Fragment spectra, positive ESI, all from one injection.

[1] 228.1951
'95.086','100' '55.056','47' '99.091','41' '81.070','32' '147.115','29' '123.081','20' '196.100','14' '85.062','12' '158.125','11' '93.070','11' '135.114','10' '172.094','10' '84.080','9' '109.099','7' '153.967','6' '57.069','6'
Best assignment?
Composition C13H26NO2+; not identified further. Elutes at 3497 s.

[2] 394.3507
'89.059','100' '189.163','74'[C14H21+] '45.034','69'[C2H5O+] '196.119','51'[C7H18NO5+ loss of C14H30] '314.159','49' '351.004','31' '133.085','30' '195.130','29' '192.188','28' '359.010','23' '249.146','21' '119.082','15' '89.082','13' '189.200','5' '374.921','5' '89.095','4'[C5H13O+]
Identity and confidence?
Ion formula probably C21H48NO5+. A better scan would help confirm this. Confidence 0.62. Elutes at 3520 s.

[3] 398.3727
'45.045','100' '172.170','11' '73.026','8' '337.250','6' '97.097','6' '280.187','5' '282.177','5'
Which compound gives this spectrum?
Formula candidates: C23H48N3O2+, score 0.35. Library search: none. Elutes at 3549 s.

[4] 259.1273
'70.065','100'[C4H8N+ loss of C7H11NO5] '116.071','33'[C5H10NO2+ loss of C6H9NO3] '178.087','26'[C10H12NO2+ loss of CH7NO3] '159.099','15' '114.055','14'[C5H8NO2+ loss of C6H11NO3] '242.099','14' '218.000','14' '96.043','13' '128.069','13'[C6H10NO2+ loss of C5H9NO3] '196.094','12' '97.028','12'[C5H5O2+ loss of C6H14N2O3] '113.107','10'[C6H13N2+ loss of C5H6O5] '144.065','9'[C6H10NO3+ loss of C5H9NO2] '198.095','7' '206.076','5' '126.092','5'[C7H12NO+ loss of C4H7NO4]
What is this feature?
Ion formula probably C11H19N2O5+. Likely class: Carboxylic acids and derivatives. Confidence 0.87. Elutes at 3563 s.

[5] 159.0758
'129.065','100'[C5H9N2O2+ loss of CH2O] '56.049','32'[C3H6N+ loss of C3H5NO3] '86.059','21'[C4H8NO+ loss of C2H3NO2] '74.059','15'[C3H8NO+ loss of C3H3NO2] '102.054','12'[C4H8NO2+ loss of C2H3NO] '130.050','11'[C5H8NO3+ loss of CH3N] '42.034','6'[C2H4N+ loss of C4H7NO3] '59.062','6' '100.062','5' '55.042','5' '60.043','5'[C2H6NO+ loss of C4H5NO2] '73.076','4'[C3H9N2+ loss of C3H2O3]
Best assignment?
C6H11N2O3+; most likely C6H10N2O3 as [M+H]+. No structure assigned. Confidence 0.85. Elutes at 3590 s.

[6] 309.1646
'84.081','100'[C5H10N+] '225.119','93' '128.070','87'[C6H10NO2+ loss of C6H15NO5] '212.127','39'[C11H18NO3+ loss of CH7NO4] '273.147','36' '126.053','29' '141.126','28'[C9H17O+ loss of C3H8N2O6] '116.070','24'[C5H10NO2+ loss of C7H15NO5] '72.080','23'[C4H10N+] '274.150','21' '292.274','21' '110.059','21'[C6H8NO+ loss of C6H17NO6] '246.127','17' '132.082','15' '251.128','14' '57.071','14'[C4H9+] '255.129','12' '96.044','8'[C5H6NO+] '98.079','8' '150.990','7' '226.008','6' '291.150','6'
Annotation?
[M+H]+ of C12H24N2O7; best candidate, uncertain: fructosyl-lysine, NC(CCCCNCC(=O)C(O)C(O)C(O)CO)C(=O)O. Likely class: Carboxylic acids and derivatives. Confidence 0.58. Elutes at 3596 s.
Chance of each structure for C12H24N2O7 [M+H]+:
  fructosyl-lysine, NC(CCCCNCC(=O)C(O)C(O)C(O)CO)C(=O)O (58%)
  NC(CCCCNC(C=O)C(O)C(O)C(O)CO)C(=O)O (4%)
  e-Fructoselysine, NC(CCCCNCC1(O)OC(CO)C(O)C1O)C(=O)O (3%)
  not listed (35%)

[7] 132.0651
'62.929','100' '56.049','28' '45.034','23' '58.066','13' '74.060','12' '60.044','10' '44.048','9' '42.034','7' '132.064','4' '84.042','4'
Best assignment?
C5H10NO3+; most likely C5H9NO3 as [M+H]+. No structure assigned. Some main peaks are unassigned, so the spectrum may be mixed. Elutes at 3606 s.

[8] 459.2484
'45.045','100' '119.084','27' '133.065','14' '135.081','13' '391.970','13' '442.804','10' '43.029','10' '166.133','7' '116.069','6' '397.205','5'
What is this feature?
Formula candidates: C26H36KN4O+, score 0.59. The first would be C26H36N4O as [M+K]+. If C26H36KN4O+: main product ions: 397.205 C25H30KN2+, 166.133 C9H16N3+, 135.081 C9H11O+, 133.065 C9H9O+, 119.084 C9H11+. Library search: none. Elutes at 3611 s.

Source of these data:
Sample origin: Homo sapiens
MS platform: 6545 Q-TOF LC/MS
Dose: 5 uL injection
Project: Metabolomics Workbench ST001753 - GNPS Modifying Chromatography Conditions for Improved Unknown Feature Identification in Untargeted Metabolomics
Tags: GNPS
